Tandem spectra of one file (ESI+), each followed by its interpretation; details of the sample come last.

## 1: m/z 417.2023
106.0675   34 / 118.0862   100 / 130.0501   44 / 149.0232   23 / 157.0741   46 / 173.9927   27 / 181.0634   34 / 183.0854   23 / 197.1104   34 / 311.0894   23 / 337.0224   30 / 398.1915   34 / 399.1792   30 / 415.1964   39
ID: Fragments with one fitting formula: 118.0862 C5H12NO2+. Elutes at 373 s.

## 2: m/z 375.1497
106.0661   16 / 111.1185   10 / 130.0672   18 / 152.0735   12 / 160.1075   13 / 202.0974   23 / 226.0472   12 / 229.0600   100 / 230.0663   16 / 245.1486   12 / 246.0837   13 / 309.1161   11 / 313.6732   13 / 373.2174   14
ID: Fragments with one fitting formula: 111.1185 C8H15+. Elutes at 360 s.

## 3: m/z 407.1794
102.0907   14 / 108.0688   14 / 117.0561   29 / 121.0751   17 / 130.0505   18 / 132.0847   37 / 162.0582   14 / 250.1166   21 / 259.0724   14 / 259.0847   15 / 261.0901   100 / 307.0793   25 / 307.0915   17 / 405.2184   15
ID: No annotation. Elutes at 357 s.

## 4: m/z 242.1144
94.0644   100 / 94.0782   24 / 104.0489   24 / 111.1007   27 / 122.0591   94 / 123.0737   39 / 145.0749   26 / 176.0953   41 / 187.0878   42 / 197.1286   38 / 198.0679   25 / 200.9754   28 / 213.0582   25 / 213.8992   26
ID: No confident match or formula. Elutes at 341 s.

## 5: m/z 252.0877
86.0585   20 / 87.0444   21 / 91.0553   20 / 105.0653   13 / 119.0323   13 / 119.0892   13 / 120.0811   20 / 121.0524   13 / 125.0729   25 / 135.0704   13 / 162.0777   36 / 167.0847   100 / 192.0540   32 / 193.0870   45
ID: Fragments with one fitting formula: 87.0444 C4H7O2+, 86.0585 C4H8NO+. Elutes at 348 s.

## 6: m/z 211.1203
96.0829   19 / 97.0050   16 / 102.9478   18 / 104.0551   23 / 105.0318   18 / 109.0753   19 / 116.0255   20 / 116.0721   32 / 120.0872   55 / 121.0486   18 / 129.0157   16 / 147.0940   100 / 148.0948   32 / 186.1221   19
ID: Fragments with one fitting formula: 116.0721 C5H10NO2+. Elutes at 351 s.

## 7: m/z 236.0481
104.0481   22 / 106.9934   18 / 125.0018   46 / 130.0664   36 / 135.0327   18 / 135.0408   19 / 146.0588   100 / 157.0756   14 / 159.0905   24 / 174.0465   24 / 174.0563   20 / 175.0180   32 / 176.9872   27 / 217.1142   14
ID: Candidate ion formulas, none certain: C12H11ClNO2+ 0.42. Elutes at 366 s.

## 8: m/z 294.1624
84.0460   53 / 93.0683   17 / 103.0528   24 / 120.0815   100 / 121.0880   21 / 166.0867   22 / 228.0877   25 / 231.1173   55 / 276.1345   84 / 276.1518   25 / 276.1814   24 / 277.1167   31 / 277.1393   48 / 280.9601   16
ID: Precursor loses H2O to 276.1518. Fragments with one fitting formula: 84.0460 C4H6NO+. Possible markers: 84.0460 (glutamate or glutamine fragment). Elutes at 365 s.
